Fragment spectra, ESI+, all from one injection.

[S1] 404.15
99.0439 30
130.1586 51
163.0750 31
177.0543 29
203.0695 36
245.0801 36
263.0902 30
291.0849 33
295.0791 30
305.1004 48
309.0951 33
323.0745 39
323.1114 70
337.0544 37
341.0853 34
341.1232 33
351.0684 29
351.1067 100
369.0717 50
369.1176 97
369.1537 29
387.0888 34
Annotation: Low-mass fragments fit 130.1586 C8H20N+, 99.0439 C5H7O2+. Elutes at 2.9 min.

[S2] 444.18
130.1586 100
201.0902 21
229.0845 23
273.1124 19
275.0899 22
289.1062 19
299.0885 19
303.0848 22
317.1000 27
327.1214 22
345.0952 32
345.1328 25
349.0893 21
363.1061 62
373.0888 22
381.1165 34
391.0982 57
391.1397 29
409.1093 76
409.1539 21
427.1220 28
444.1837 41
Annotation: Low-mass fragments fit 130.1586 C8H20N+. Elutes at 2.9 min.

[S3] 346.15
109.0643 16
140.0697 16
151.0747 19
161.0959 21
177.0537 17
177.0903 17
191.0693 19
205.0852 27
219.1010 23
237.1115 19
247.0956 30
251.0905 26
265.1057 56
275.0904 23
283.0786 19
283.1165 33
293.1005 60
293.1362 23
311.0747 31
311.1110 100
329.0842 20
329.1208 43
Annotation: Low-mass fragments fit 109.0643 C7H9O+. Elutes at 2.9 min.

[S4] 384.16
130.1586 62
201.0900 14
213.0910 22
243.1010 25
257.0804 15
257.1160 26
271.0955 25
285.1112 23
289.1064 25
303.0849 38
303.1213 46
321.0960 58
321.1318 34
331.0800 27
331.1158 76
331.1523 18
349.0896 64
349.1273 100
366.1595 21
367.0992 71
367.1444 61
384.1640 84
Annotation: Low-mass fragments fit 130.1586 C8H20N+. Elutes at 2.9 min.

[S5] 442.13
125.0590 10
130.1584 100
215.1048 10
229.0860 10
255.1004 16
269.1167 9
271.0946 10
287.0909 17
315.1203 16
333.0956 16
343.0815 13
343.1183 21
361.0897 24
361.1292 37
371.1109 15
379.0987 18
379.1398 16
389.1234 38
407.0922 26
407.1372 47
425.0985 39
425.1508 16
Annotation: Low-mass fragments fit 130.1584 C8H20N+, 125.0590 C7H9O2+. Elutes at 2.9 min.

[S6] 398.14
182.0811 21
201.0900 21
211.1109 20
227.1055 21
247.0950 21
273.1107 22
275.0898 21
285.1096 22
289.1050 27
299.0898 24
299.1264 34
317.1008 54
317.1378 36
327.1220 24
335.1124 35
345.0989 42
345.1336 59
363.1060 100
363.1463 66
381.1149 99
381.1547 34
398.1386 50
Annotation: Unknown. Elutes at 3.0 min.

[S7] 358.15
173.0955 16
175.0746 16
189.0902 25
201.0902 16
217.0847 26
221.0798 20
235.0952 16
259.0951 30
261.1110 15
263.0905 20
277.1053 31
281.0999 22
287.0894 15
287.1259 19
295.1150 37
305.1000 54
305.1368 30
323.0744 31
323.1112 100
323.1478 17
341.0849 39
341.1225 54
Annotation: Unknown. Elutes at 3.0 min.

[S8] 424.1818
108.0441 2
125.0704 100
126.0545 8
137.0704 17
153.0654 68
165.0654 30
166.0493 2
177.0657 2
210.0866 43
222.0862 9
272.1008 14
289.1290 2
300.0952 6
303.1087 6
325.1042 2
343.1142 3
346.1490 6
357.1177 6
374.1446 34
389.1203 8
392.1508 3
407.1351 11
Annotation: Low-mass fragments fit 153.0654 C7H9N2O2+, 137.0704 C7H9N2O+, 126.0545 C6H8NO2+, 125.0704 C6H9N2O+. Elutes at 3.1 min.

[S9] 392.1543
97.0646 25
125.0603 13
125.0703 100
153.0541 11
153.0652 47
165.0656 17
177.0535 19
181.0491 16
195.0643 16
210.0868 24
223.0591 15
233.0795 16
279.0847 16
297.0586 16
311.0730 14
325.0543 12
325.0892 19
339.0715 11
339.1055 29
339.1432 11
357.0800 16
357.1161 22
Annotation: Low-mass fragments fit 153.0652 C7H9N2O2+, 153.0541 C8H9O3+, 125.0703 C6H9N2O+, 97.0646 C6H9O+. Elutes at 3.1 min.

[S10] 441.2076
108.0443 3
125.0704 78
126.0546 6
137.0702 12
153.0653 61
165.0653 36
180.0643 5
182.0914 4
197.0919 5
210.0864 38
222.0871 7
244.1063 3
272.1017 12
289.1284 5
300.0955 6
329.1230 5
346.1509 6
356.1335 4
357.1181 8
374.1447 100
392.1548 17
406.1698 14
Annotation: Low-mass fragments fit 153.0653 C7H9N2O2+, 137.0702 C7H9N2O+, 126.0546 C6H8NO2+, 125.0704 C6H9N2O+. Elutes at 3.1 min.

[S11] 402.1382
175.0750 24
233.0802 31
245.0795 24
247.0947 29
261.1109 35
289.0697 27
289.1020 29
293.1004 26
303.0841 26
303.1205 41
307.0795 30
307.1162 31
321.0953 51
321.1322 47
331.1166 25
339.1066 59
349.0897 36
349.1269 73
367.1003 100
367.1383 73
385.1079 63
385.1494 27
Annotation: No annotation. Elutes at 3.2 min.

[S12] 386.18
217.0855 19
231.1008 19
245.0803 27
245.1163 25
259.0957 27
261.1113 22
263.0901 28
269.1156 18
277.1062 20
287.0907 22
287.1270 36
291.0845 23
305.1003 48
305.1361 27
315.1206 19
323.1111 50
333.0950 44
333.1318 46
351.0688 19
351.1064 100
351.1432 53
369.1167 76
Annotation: Unknown. Elutes at 3.2 min.

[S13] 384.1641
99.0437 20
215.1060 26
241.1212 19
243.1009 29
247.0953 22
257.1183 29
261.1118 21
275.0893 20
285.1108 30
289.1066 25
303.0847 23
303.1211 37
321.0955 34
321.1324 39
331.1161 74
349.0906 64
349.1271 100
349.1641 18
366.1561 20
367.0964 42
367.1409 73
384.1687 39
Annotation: Low-mass fragments fit 99.0437 C5H7O2+. Elutes at 3.3 min.

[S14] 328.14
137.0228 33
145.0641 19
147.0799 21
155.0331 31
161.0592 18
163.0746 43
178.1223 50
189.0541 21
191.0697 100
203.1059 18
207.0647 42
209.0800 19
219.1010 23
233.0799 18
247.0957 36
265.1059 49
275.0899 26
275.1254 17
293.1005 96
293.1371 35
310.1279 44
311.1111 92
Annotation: Unassigned. Elutes at 3.3 min.

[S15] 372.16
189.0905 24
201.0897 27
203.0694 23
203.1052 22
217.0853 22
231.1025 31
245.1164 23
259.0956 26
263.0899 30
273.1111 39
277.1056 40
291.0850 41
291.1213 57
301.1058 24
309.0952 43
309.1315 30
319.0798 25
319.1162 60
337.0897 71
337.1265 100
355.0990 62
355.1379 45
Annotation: Probably not a sample metabolite as such: calcium adduct ion, CaC17H31NO3Cl+. Estimated probability 0.62. Elutes at 3.3 min.

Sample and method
Source given for the study: environmental samples
Acquired on: Q Exactive
Preparation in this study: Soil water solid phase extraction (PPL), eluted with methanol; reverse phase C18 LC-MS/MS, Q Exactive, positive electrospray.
Run details: extract: solid phase extraction (PPL), methanol; material: soil dissolved organic matter; method: C18 reverse phase, positive mode, Q Exactive; setting: Amazon rain-forest soil
Data set: Soil DOM
